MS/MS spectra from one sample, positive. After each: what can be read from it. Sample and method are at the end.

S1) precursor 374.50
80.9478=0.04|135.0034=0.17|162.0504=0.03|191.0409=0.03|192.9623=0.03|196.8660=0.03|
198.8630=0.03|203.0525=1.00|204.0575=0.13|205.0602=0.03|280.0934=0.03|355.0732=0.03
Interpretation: Reads as siloxane background ion. This scan alone may not settle the call. It comes off at 1.8 min.

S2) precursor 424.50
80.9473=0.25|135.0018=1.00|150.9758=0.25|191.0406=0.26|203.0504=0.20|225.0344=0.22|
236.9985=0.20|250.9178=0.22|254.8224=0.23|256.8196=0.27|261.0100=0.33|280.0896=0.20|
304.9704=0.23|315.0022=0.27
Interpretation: Reads as siloxane background ion. This scan alone may not settle the call. It comes off at 1.8 min.

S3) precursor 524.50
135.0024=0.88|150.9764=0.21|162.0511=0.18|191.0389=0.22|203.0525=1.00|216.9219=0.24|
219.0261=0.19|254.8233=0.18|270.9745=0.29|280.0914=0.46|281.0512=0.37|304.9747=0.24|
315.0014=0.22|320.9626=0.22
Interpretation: Reads as siloxane background ion. This scan alone may not settle the call. It comes off at 1.8 min.

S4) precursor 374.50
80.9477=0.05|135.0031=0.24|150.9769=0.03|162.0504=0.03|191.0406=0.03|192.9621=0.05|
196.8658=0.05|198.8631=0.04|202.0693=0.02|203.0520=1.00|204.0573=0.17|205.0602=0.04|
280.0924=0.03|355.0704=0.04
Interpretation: Reads as siloxane background ion. This scan alone may not settle the call. It comes off at 1.8 min.

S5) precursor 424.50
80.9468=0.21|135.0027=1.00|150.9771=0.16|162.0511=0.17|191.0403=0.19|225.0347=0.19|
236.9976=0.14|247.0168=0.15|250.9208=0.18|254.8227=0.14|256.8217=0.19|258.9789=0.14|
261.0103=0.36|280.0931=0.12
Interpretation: Reads as siloxane background ion. This scan alone may not settle the call. It comes off at 1.8 min.

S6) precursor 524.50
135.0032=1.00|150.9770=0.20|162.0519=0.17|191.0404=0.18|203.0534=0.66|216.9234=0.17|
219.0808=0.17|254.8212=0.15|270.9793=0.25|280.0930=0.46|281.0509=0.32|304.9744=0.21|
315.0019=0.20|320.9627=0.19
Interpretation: Reads as siloxane background ion. This scan alone may not settle the call. It comes off at 1.8 min.

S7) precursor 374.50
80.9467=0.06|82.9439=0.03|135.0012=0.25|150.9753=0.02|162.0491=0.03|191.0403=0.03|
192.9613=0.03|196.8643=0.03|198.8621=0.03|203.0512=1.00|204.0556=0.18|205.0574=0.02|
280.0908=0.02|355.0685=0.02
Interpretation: Reads as siloxane background ion. This scan alone may not settle the call. It comes off at 1.8 min.

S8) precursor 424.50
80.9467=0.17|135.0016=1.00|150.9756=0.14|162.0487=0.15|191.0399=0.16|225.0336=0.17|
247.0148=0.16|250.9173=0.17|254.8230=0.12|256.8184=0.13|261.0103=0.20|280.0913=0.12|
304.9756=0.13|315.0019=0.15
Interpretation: Reads as siloxane background ion. This scan alone may not settle the call. It comes off at 1.8 min.

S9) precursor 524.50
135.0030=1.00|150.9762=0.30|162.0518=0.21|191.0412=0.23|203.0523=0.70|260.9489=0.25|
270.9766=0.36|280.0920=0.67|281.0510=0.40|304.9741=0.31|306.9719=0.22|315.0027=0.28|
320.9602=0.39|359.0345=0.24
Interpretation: Reads as siloxane background ion. This scan alone may not settle the call. It comes off at 1.8 min.

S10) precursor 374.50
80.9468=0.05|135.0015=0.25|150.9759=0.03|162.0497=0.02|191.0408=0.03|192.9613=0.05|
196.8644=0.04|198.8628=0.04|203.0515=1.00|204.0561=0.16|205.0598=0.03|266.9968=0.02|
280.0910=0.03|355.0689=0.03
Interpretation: Reads as siloxane background ion. This scan alone may not settle the call. It comes off at 1.8 min.

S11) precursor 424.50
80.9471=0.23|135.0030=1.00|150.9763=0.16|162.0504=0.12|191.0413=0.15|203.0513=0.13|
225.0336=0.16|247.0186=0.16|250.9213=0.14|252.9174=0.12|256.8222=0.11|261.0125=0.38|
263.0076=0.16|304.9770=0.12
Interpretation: Reads as siloxane background ion. This scan alone may not settle the call. It comes off at 1.8 min.

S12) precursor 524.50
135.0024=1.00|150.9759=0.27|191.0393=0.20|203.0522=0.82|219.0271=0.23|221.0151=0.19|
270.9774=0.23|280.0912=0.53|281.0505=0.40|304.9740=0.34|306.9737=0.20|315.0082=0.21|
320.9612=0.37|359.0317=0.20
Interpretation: Reads as siloxane background ion. This scan alone may not settle the call. It comes off at 1.8 min.

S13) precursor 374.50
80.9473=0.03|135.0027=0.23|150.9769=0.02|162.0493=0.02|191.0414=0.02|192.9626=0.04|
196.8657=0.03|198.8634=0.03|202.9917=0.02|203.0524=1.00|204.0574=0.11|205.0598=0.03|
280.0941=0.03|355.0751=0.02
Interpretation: Reads as siloxane background ion. This scan alone may not settle the call. It comes off at 1.9 min.

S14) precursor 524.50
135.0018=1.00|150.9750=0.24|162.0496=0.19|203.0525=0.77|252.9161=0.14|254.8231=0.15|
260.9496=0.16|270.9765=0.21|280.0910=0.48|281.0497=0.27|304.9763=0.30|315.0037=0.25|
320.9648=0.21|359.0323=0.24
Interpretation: Reads as siloxane background ion. This scan alone may not settle the call. It comes off at 1.9 min.

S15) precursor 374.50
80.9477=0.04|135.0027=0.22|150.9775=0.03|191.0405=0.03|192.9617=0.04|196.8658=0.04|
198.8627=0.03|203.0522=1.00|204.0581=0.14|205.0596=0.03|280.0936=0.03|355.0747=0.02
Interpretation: Reads as siloxane background ion. This scan alone may not settle the call. It comes off at 1.9 min.

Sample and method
Source: Homo sapiens
Instrument: TripleTOF 5600+
Sample: method: SWATH positive mode; material: serum; clinical group: NASH without carcinoma
Title: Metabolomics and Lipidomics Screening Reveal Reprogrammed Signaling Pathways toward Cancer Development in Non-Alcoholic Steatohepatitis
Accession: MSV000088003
